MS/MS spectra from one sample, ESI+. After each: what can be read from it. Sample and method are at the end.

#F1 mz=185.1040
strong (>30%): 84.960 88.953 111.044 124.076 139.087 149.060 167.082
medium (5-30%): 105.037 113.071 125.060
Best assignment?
Best ion formula, uncertain: C7H13N4O2+. The call may need more than this one scan. Retention time: 265 s.

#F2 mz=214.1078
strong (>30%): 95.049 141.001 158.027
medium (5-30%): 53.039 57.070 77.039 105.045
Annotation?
Best ion formula, uncertain: C10H16NO4+. The call may need more than this one scan. Some main peaks are unassigned, so the spectrum may be mixed. Retention time: 266 s.

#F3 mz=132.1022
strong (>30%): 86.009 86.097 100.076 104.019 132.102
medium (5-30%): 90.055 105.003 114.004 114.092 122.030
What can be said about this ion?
Likely formula C6H13NO2 ([M+H]+, ion C6H14NO2+). Retention time: 267 s.

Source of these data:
MS platform: Q Exactive
Preparation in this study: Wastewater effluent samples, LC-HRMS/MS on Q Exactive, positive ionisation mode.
Method: positive mode LC-MS/MS Q Exactive
Material: wastewater effluent
Study: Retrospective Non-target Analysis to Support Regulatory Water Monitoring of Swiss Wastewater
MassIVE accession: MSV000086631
